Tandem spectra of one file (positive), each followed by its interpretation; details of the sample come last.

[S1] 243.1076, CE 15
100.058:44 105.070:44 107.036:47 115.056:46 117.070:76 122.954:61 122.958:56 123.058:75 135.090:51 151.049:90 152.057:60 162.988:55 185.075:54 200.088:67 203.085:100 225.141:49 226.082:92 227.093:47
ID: Precursor loses NH3 to 226.082. The spectrum may be mixed. RT 10.4 min.

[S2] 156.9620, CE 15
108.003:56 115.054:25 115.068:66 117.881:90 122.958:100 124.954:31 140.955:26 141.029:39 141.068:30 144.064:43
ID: Unknown. The spectrum may be mixed. RT 10.4 min.

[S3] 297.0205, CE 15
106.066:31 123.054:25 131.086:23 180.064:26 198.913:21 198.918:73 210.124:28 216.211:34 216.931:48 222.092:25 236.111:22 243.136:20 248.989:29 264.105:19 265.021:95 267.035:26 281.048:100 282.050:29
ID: Small ions: 106.066 C7H8N+. The spectrum may be mixed. RT 10.6 min.

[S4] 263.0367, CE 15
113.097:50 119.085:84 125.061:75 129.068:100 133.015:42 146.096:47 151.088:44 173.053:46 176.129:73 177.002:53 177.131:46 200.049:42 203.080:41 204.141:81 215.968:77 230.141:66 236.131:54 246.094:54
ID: Small ions: 125.061 C7H9O2+. RT 10.7 min.

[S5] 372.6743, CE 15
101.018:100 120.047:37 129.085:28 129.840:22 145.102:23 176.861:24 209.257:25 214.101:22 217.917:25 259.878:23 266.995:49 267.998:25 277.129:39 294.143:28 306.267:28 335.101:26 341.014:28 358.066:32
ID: Small ions: 145.102 C11H13+. The spectrum may be mixed. RT 10.7 min.

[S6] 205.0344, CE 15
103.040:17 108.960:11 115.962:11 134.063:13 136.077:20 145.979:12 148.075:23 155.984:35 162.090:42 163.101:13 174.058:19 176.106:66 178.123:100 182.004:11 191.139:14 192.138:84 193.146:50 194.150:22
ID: Small ions: 103.040 C4H7O3+. RT 10.9 min.

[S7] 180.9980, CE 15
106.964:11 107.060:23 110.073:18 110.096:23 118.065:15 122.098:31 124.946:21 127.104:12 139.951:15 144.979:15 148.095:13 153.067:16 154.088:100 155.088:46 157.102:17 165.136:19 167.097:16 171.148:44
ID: Unassigned. The spectrum may be mixed. RT 11.0 min.

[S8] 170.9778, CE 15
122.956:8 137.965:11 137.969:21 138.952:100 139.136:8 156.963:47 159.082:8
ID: Likely inorganic or metal-containing ion. The spectrum may be mixed. RT 11.0 min.

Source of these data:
MS platform: Waters SYNAPT G2-S
